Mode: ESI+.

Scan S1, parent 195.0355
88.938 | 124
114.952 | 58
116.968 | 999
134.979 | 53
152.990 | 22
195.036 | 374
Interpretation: Reads as inorganic or metal-containing ion. Retention time: 684 s.

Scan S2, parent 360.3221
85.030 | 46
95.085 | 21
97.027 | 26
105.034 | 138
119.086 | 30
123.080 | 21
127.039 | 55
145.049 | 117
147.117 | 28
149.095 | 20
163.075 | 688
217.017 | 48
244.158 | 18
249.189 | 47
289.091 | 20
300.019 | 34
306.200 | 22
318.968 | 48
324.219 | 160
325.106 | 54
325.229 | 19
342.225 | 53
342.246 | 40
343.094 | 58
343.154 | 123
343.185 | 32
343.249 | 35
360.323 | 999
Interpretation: Tentative composition C22H43NNaO+. Another ion of the same compound would help confirm this. Retention time: 686 s.

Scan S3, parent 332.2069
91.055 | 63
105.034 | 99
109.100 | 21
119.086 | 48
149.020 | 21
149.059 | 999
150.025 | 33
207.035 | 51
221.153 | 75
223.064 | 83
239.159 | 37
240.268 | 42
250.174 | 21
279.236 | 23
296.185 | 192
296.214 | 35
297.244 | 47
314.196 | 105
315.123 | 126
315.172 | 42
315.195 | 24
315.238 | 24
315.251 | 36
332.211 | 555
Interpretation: Losses from the precursor: H2O to 314.196, 2 H2O to 296.185. Small ions: 91.055 C7H7+. Retention time: 702 s.

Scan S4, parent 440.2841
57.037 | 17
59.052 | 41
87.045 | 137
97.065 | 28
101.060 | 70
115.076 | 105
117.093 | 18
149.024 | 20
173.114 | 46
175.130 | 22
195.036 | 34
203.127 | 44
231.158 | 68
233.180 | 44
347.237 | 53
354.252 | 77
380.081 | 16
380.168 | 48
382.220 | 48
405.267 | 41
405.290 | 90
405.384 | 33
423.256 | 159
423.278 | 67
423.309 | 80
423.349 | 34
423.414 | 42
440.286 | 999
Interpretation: Small ions: 87.045 C4H7O2+. Retention time: 726 s.

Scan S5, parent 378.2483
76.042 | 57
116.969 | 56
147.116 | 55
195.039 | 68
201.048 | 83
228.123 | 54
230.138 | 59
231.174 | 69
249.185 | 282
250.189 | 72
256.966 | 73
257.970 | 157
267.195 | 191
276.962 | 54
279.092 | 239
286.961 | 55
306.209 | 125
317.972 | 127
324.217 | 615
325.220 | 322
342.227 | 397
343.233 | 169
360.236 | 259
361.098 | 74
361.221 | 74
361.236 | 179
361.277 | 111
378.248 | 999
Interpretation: C18H36NO7+; most likely C18H35NO7 as [M+H]+. No structure assigned. Retention time: 751 s.
Fragment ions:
  147.116 C11H15+
  230.138 C11H20NO4+
  231.174 C16H23O+
  249.185 C16H25O2+
  267.195 C16H27O3+
  324.217 C18H30NO4+ loss of 3 H2O
  342.227 C18H32NO5+ loss of 2 H2O
  360.236 C18H34NO6+ loss of H2O
  361.221 C18H33O7+ loss of NH3
  378.248 C18H36NO7+ precursor

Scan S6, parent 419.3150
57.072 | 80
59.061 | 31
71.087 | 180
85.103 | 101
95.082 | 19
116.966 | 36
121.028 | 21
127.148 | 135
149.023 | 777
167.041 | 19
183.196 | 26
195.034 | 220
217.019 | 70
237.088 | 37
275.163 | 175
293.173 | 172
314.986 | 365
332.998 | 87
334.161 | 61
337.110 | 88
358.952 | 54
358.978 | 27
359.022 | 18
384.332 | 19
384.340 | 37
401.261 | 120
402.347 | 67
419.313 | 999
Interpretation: Likely Diisononyl phthalate, CC(C)CCCCCCOC(=O)c1ccccc1C(=O)OCCCCCCC(C)C or a close isomer (C26H42O4, [M+H]+). Class: Benzene and substituted derivatives. Retention time: 754 s.
Fragment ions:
  127.148 C9H19+
  149.023 C8H5O3+
  275.163 C17H23O3+
  293.173 C17H25O4+
  419.313 C26H43O4+ precursor
Candidates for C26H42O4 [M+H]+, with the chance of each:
  Diisononyl phthalate, CC(C)CCCCCCOC(=O)c1ccccc1C(=O)OCCCCCCC(C)C, p=28%
  Bis(3,5,5-trimethylhexyl) phthalate, CC(CCOC(=O)c1ccccc1C(=O)OCCC(C)CC(C)(C)C)CC(C)(C)C, p=7%
  Dinonyl phthalate, CCCCCCCCCOC(=O)c1ccccc1C(=O)OCCCCCCCCC, p=4%
  something else, p=61%

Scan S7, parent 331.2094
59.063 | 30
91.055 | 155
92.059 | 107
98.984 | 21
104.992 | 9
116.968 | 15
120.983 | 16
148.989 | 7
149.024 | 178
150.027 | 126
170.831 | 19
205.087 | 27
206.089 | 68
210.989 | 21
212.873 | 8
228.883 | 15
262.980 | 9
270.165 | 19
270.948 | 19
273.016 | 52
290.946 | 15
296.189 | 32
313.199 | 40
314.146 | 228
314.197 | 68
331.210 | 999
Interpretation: Losses from the precursor: H2O to 313.199. Small ions: 91.055 C7H7+. Commonly read as 91.055 (benzyl or tropylium), though other structures fit. Retention time: 827 s.

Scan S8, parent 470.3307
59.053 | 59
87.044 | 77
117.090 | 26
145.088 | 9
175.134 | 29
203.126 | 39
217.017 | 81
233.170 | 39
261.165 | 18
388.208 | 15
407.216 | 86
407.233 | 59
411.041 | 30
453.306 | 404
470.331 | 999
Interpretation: Losses from the precursor: NH3 to 453.306. Small ions: 87.044 C4H7O2+. Retention time: 849 s.

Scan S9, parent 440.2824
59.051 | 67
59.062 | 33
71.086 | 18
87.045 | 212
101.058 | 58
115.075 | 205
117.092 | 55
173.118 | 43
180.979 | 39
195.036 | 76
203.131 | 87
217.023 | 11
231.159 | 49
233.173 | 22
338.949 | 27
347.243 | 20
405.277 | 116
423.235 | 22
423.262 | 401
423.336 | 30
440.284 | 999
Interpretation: Small ions: 173.118 C9H17O3+, 117.092 C6H13O2+, 87.045 C4H7O2+. Retention time: 902 s.

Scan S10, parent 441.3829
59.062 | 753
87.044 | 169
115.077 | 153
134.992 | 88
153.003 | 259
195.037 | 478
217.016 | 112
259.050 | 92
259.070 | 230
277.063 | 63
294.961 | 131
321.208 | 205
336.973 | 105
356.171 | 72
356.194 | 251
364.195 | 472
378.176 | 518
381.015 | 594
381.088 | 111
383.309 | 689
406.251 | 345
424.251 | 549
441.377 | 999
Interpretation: Small ions: 115.077 C6H11O2+, 87.044 C4H7O2+. Retention time: 971 s.

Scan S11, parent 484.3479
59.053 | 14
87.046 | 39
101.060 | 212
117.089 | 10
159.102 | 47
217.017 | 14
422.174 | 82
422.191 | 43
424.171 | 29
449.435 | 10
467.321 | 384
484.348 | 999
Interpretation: Losses from the precursor: NH3 to 467.321. Ranked ion formulas (unconfirmed): C23H50NO9+, score 0.58. Top candidate: [M+NH4]+ of C23H46O9. Under C23H50NO9+: assigned ions: 467.321 C23H47O9+, 159.102 C8H15O3+, 101.060 C5H9O2+. Retention time: 1009 s.

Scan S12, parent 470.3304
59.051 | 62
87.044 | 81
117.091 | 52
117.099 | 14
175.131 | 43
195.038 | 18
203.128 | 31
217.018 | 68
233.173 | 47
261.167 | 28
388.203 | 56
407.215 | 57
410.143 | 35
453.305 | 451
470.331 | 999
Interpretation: Losses from the precursor: NH3 to 453.305. Small ions: 87.044 C4H7O2+. Retention time: 1019 s.

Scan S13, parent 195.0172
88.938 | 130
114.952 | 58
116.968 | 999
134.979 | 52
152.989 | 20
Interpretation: Reads as inorganic or metal-containing ion. Retention time: 1034 s.

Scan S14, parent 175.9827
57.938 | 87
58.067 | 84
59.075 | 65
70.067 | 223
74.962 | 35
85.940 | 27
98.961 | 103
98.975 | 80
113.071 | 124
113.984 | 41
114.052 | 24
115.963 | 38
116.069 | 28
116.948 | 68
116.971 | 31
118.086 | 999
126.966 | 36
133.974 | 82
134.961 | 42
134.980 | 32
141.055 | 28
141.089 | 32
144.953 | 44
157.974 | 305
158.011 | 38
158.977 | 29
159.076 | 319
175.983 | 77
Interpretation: Reads as inorganic or metal-containing ion. Retention time: 1065 s.

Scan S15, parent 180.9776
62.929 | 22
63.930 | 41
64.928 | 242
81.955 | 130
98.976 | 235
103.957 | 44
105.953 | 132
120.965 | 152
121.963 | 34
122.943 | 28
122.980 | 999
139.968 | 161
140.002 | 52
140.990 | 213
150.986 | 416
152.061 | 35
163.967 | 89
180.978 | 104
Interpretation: Reads as inorganic or metal-containing ion. Retention time: 1067 s.

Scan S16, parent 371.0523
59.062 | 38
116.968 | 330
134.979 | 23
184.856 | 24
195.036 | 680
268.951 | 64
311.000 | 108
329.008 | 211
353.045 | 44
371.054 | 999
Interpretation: Reads as metal adduct ion. Retention time: 1074 s.

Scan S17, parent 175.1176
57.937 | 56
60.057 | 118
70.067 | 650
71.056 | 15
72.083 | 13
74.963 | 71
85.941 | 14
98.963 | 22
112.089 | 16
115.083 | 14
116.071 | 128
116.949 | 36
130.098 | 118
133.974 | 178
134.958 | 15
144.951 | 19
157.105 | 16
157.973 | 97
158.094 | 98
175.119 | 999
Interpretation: Tentative composition C6H15N4O2+. A better scan would help confirm this. Retention time: 1080 s.

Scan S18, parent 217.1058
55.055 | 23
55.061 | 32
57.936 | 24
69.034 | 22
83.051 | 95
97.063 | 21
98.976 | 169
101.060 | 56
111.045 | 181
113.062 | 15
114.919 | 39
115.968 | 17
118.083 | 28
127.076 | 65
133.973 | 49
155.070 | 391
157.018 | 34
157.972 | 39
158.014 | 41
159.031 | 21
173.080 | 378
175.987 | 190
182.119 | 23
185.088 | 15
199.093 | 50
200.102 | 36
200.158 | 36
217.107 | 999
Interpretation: Likely Lactone G (AA-DEG), O=C1CCCCC(=O)OCCOCCO1 or a close isomer (C10H16O5, [M+H]+). Retention time: 1088 s.

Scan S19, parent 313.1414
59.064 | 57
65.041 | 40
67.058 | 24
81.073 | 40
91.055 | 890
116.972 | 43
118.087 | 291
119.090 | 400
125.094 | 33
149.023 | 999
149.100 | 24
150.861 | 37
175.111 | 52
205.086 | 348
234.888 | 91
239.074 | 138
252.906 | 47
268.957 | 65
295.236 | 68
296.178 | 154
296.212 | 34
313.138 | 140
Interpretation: Tentative composition C19H21O4+. The call may need more than this one scan. Retention time: 1089 s.

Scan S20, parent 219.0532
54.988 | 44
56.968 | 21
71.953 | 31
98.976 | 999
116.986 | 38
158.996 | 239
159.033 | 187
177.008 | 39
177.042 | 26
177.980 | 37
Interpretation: Reads as metal adduct ion. Retention time: 1094 s.

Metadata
Organism or sample type: Homo sapiens
Method: positive mode
Material: serum
Treatment: before aromatase inhibitor therapy
Time: baseline
Clinical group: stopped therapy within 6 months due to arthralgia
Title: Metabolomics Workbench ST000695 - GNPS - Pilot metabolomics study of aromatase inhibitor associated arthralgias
